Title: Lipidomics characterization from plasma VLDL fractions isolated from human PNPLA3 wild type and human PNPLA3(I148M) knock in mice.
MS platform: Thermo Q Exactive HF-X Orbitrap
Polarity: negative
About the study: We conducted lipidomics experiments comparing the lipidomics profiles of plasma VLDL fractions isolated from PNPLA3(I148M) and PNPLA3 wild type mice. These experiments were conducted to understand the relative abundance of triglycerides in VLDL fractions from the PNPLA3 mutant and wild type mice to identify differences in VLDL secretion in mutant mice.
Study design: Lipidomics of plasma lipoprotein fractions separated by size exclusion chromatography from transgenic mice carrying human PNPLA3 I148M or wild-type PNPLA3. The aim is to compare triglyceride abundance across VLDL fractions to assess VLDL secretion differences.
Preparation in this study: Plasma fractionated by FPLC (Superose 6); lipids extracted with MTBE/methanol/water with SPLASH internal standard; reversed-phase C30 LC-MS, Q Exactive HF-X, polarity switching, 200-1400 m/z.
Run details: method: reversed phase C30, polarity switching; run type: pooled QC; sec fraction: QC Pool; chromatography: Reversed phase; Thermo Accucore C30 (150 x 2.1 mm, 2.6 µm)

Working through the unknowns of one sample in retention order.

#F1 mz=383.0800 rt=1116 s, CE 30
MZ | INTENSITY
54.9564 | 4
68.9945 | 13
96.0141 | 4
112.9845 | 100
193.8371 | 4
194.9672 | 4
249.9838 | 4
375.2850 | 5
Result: Reads as inorganic or metal-containing ion.

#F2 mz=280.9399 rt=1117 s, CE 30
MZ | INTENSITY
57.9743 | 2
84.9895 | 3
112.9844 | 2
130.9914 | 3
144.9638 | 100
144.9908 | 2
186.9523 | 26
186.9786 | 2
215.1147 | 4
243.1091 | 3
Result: Reads as inorganic or metal-containing ion. The spectrum may be mixed.

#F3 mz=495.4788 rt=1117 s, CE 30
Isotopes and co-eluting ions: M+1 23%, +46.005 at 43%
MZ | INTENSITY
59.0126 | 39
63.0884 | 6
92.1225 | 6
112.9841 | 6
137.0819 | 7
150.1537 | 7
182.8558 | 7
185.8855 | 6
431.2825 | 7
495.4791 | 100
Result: The ion is C32H63O3-. This scan alone may not settle the call.

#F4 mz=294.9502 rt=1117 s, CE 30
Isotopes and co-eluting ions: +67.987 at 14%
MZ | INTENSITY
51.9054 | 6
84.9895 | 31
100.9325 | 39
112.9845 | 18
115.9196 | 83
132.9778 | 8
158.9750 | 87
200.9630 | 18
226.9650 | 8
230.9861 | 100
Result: Reads as inorganic or metal-containing ion.

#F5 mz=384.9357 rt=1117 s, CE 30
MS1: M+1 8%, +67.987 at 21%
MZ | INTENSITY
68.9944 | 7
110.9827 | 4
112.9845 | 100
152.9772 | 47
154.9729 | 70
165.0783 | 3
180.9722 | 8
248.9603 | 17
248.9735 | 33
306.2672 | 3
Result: Reads as inorganic or metal-containing ion.

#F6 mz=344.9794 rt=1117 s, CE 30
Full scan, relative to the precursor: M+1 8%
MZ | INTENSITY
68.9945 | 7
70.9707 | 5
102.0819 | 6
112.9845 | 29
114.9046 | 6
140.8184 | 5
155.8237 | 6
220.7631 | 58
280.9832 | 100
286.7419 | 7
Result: Reads as inorganic or metal-containing ion.

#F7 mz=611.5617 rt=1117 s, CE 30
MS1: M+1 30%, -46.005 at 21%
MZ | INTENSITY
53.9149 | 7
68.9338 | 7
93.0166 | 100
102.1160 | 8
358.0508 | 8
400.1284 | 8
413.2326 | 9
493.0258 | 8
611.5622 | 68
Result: Ion formula probably C38H75O5-. Another ion of the same compound would help confirm this. Some main peaks are unassigned, so the spectrum may be mixed.

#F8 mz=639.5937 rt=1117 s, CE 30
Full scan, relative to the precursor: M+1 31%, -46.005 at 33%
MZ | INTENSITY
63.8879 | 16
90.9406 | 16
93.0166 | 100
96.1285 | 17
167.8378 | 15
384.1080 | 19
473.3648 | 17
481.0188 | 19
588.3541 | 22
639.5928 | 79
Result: Ion formula probably C40H79O5-. Another ion of the same compound would help confirm this. Some main peaks are unassigned, so the spectrum may be mixed.

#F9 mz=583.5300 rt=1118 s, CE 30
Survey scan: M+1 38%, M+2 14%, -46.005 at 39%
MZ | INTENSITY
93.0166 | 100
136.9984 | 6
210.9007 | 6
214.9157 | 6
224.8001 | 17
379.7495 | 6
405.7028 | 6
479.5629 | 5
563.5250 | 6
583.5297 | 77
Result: Ion formula probably C36H71O5-. Another ion of the same compound would help confirm this. Some main peaks are unassigned, so the spectrum may be mixed.

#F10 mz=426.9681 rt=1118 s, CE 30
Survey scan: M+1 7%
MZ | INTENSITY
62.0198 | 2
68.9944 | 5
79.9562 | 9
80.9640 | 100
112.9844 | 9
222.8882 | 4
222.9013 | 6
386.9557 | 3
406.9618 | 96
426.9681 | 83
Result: Reads as inorganic or metal-containing ion.

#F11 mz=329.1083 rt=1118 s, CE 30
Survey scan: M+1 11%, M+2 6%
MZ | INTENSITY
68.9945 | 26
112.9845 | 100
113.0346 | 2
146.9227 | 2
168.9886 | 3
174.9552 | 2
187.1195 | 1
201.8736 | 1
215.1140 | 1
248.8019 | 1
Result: Likely formula C8H16N4O3 ([M+CF3COO]-, ion C10H16F3N4O5-). Another ion of the same compound would help confirm this.
Peaks:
112.9845 = C2F3O2-

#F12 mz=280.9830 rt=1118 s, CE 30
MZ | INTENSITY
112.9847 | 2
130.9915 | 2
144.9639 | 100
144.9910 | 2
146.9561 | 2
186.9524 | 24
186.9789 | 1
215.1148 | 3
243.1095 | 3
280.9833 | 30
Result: Reads as inorganic or metal-containing ion. The spectrum may be mixed.

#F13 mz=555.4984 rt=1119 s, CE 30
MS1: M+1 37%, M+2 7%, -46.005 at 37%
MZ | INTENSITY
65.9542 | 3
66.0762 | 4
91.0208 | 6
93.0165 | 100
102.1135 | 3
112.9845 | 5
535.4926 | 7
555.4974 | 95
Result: Ion formula probably C34H67O5-. Another ion of the same compound would help confirm this. Some main peaks are unassigned, so the spectrum may be mixed.

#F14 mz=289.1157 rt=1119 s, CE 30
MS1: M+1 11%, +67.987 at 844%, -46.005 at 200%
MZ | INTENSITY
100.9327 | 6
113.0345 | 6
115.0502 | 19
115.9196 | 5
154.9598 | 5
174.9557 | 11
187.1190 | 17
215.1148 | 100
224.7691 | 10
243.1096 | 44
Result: Ion formula probably C10H17N4O6-.
Peaks:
243.1096 = C9H15N4O4- (loss of CH2O2)
215.1148 = C8H15N4O3- (loss of C2H2O3)
187.1190 = C7H15N4O2- (loss of C3H2O4)
115.0502 = C4H7N2O2- (loss of C6H10N2O4)
113.0345 = C4H5N2O2- (loss of C6H12N2O4)

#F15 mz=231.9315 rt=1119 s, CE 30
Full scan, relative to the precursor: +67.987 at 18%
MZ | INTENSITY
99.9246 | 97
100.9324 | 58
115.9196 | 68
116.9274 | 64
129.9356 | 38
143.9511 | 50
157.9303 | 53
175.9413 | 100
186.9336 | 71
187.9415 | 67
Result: Reads as inorganic or metal-containing ion.

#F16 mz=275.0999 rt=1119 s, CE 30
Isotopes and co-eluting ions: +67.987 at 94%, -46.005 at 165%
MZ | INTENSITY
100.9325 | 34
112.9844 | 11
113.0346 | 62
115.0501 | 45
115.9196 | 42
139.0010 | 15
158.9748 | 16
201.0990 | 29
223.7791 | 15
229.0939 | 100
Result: Ion formula probably C9H15N4O6-.
Peaks:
229.0939 = C8H13N4O4- (loss of CH2O2)
201.0990 = C7H13N4O3- (loss of C2H2O3)
113.0346 = C4H5N2O2- (loss of C5H10N2O4)

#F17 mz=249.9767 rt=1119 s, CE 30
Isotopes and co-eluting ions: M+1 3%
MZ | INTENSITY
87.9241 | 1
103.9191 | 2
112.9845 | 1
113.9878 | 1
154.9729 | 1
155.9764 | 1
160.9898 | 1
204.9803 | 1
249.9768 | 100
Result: Reads as inorganic or metal-containing ion.

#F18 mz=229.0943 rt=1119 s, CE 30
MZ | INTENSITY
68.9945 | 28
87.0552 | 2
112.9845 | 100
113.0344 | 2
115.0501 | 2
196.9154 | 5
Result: Ion formula probably C8H13N4O4-. Another ion of the same compound would help confirm this. Some main peaks are unassigned, so the spectrum may be mixed. The spectrum may be mixed.

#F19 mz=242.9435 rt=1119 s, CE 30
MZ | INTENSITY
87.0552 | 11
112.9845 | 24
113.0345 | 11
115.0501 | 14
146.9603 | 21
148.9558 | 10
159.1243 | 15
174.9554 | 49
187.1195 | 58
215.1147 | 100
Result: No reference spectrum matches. No confident formula. The spectrum may be mixed.

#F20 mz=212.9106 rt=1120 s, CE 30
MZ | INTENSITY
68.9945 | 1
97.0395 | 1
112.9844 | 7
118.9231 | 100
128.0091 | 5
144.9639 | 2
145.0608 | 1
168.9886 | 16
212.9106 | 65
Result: Reads as inorganic or metal-containing ion.

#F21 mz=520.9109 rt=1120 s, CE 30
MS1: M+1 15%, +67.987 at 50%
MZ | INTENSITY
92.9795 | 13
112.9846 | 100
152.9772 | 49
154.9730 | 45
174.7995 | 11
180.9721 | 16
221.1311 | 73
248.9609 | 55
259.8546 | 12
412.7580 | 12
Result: Reads as inorganic or metal-containing ion.

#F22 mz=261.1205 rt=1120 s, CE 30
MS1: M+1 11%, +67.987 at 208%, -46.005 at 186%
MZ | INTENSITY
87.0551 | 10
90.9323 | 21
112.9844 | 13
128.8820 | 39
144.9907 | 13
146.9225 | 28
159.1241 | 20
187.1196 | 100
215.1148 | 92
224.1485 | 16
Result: Ion formula probably C9H17N4O5-.
Peaks:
215.1148 = C8H15N4O3- (loss of CH2O2)
187.1196 = C7H15N4O2- (loss of C2H2O3)
159.1241 = C6H15N4O- (loss of C3H2O4)

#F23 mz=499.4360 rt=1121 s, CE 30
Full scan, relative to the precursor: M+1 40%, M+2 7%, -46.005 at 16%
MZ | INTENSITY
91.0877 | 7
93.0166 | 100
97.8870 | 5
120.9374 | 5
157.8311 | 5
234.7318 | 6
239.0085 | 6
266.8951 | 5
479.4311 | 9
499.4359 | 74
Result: The ion is C30H59O5-. Another ion of the same compound would help confirm this. Some main peaks are unassigned, so the spectrum may be mixed.

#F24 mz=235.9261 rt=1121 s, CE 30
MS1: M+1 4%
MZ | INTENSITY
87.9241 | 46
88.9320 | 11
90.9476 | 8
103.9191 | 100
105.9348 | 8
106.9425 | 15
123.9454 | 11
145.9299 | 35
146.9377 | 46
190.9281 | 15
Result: Reads as inorganic or metal-containing ion.

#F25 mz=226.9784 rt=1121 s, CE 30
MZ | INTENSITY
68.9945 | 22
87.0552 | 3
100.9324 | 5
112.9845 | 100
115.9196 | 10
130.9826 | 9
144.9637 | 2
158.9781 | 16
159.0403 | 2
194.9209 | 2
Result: Reads as inorganic or metal-containing ion.

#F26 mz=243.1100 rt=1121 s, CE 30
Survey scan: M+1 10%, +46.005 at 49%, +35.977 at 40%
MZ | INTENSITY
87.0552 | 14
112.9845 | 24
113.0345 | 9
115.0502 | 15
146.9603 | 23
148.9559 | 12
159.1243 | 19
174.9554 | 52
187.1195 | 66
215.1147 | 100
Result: Reads as magnesium adduct ion (MgC11H15N4O-).

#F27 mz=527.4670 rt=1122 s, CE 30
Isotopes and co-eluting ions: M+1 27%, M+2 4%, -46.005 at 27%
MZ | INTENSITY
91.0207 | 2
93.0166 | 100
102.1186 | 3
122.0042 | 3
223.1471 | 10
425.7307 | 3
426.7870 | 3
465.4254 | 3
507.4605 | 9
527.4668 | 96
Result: Ion formula probably C32H63O5-. Another ion of the same compound would help confirm this.

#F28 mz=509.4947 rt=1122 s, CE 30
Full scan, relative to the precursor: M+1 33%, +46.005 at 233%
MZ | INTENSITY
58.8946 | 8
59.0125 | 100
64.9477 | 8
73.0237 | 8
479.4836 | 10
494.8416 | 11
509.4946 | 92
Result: Ion formula probably C33H65O3-. This scan alone may not settle the call.

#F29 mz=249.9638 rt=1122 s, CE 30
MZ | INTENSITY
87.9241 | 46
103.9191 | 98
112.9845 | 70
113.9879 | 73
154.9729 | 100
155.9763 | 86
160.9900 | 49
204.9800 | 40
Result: Reads as inorganic or metal-containing ion. The spectrum may be mixed.

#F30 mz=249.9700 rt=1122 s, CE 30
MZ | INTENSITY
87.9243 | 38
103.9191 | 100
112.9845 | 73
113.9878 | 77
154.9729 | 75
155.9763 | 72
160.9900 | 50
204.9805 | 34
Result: Reads as inorganic or metal-containing ion. The spectrum may be mixed.
